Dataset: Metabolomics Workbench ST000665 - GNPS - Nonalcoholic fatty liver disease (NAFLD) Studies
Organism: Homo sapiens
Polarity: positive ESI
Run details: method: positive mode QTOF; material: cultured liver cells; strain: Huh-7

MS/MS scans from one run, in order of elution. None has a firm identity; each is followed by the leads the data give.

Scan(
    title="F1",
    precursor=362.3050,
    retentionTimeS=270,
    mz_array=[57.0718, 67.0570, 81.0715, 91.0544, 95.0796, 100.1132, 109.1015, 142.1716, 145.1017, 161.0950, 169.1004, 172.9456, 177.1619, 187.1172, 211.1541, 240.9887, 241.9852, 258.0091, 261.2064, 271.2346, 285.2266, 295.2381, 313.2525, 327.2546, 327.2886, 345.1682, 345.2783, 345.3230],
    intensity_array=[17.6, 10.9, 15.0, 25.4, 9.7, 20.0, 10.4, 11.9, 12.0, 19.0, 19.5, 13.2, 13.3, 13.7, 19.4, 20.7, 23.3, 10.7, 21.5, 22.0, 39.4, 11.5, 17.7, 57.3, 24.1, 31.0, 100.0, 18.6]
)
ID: Composition C23H40NO2+; not identified further.

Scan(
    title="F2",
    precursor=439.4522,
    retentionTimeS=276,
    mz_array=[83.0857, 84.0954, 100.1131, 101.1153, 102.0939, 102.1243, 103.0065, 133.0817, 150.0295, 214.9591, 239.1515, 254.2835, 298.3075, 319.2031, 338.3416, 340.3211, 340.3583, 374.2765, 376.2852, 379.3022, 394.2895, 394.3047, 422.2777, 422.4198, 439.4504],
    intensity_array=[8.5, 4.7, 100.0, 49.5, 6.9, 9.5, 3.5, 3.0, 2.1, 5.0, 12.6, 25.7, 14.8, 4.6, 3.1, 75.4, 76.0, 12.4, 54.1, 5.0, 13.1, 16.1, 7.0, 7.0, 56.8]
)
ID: By mass alone: 100.1131 C6H14N+, 83.0857 C6H11+.

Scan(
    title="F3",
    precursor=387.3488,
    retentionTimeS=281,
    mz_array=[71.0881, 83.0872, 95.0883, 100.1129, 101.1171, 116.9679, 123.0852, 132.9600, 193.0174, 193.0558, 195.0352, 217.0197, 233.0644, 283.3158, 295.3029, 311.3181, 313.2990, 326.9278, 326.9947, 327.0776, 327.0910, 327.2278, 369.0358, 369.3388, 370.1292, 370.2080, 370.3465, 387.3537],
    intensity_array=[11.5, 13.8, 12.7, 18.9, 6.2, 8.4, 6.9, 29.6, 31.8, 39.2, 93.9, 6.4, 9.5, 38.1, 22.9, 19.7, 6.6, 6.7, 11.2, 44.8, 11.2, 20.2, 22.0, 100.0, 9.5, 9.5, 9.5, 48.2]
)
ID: Mass differences fit H2O to 369.3388. By mass alone: 100.1129 C6H14N+.

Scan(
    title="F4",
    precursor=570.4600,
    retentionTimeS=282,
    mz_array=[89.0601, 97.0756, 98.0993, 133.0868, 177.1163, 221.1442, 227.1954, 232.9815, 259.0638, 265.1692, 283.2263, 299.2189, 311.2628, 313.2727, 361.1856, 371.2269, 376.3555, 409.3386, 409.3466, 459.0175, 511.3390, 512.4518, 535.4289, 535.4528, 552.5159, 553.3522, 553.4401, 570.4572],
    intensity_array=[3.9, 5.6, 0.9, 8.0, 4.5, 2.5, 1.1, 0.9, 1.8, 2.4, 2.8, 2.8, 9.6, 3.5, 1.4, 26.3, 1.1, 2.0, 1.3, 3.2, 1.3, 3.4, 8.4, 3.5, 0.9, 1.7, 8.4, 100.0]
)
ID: By mass alone: 133.0868 C6H13O3+, 97.0756 C5H9N2+, 89.0601 C4H9O2+.

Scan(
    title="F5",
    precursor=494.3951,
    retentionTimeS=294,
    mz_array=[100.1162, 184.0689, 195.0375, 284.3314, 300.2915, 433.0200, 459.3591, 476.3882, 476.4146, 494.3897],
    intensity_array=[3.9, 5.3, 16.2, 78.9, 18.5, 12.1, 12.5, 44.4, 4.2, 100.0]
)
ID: Tentative formulas, best first: C28H52N3O4+, score 0.84. If right, neutral C28H51N3O4, [M+H]+. Assuming C28H52N3O4+: fragments: 476.3882 C28H50N3O3+, 459.3591 C28H47N2O3+, 300.2915 C18H38NO2+, 284.3314 C19H42N+. Mass differences fit H2O + NH3 to 459.3591.

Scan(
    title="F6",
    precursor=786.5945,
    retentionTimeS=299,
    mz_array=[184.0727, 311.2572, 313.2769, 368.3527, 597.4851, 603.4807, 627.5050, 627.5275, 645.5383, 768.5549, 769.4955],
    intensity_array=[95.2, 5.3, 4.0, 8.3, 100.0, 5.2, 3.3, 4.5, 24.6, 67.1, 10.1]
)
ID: Ion formula probably C44H85NO8P+. Class: Glycerophospholipids. (p = 0.83).
Peak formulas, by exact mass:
- 184.0727: C5H15NO4P+
- 311.2572: C19H35O3+
- 368.3527: C23H46NO2+
- 597.4851: C32H70O7P+
- 645.5383: C41H74O3P+

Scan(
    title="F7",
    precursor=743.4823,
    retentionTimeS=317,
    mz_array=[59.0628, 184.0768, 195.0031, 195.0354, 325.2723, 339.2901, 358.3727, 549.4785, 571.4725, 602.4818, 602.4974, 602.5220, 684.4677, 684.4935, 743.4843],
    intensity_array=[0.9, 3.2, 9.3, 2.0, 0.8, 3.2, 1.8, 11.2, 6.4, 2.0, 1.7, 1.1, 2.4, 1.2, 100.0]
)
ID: Ion formula probably C38H73NaO10P+.
Peak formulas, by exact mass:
- 195.0031: C3H9NaO6P+
- 325.2723: C18H38NaO3+
- 339.2901: C21H39O3+
- 743.4843: C38H73NaO10P+ precursor

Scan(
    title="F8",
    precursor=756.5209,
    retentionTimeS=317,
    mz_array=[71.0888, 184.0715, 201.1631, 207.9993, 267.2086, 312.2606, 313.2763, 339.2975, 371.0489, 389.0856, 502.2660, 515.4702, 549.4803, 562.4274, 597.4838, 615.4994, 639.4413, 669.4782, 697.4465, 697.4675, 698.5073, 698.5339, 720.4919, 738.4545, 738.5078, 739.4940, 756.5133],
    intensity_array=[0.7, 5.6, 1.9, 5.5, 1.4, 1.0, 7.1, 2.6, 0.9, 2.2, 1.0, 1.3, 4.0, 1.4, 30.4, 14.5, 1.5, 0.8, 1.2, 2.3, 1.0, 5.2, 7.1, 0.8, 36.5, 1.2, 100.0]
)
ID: Tentative formulas, best first: C40H74N3O8S+, score 0.08.

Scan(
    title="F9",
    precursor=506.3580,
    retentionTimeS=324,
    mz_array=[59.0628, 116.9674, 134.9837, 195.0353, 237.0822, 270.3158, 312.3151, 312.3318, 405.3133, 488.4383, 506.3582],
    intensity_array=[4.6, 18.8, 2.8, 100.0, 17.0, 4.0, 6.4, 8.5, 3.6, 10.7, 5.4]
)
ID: Tentative formulas, best first: C26H53NO6P+, score 0.09.

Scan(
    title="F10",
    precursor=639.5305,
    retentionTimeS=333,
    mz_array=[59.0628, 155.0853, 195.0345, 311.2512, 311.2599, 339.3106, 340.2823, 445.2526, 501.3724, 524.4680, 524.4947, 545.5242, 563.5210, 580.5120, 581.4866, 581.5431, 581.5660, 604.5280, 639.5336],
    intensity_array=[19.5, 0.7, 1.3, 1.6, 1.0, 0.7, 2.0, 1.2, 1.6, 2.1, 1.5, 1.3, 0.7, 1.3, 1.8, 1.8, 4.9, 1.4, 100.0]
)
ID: Ion formula probably C37H71N2O6+. Another ion of the same compound would help confirm this.

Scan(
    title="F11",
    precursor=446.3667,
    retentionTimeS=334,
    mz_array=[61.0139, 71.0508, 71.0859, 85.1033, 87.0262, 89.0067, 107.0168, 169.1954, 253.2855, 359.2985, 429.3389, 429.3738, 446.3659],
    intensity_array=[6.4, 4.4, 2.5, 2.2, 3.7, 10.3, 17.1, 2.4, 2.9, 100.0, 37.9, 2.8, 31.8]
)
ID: Likely formula C25H48O3S ([M+NH4]+, ion C25H52NO3S+). (p = 0.85).
Chance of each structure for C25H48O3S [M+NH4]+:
- 0.17 CCCCCCCCCCCCCCCCCCOC(=O)CCSCCC(C)=O (in silico)
- 0.83 other
Peak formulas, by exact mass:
- 89.0067: C3H5OS+
- 107.0168: C3H7O2S+
- 359.2985: C21H43O2S+
- 429.3389: C25H49O3S+
- 446.3659: C25H52NO3S+ precursor

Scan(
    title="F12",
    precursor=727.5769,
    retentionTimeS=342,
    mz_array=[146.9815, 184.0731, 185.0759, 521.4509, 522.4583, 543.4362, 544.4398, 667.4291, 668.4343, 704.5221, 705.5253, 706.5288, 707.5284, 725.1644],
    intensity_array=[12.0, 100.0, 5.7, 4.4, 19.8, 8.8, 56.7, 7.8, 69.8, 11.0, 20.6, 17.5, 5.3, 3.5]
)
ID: Ion formula probably C41H80N2O6P+. A better scan would help confirm this. (p = 0.67).
Peak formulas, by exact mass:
- 184.0731: C5H15NO4P+

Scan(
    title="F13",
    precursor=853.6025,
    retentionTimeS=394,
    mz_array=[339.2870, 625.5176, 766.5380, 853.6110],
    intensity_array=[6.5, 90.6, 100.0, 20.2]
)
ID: Ion formula probably C47H86N2O9P+.
Peak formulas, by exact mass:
- 766.5380: C43H77NO8P+
- 853.6110: C47H86N2O9P+ precursor

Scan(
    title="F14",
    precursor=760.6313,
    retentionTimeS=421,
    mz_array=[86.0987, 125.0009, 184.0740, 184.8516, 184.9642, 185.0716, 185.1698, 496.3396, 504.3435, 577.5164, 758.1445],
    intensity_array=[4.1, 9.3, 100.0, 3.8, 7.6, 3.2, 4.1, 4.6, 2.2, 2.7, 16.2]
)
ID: Likely formula C42H83N2O6P ([M+NH4]+, ion C42H87N3O6P+). (p = 0.82).
Peak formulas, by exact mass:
- 125.0009: C2H6O4P+
- 184.0740: C5H15NO4P+

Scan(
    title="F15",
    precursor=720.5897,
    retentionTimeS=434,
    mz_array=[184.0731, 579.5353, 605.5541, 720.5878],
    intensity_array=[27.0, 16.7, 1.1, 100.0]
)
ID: Likely formula C40H82NO7P ([M+H]+, ion C40H83NO7P+). Class: Glycerophospholipids. (p = 0.81).
Peak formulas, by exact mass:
- 184.0731: C5H15NO4P+
- 579.5353: C37H71O4+
- 605.5541: C39H73O4+
- 720.5878: C40H83NO7P+ precursor
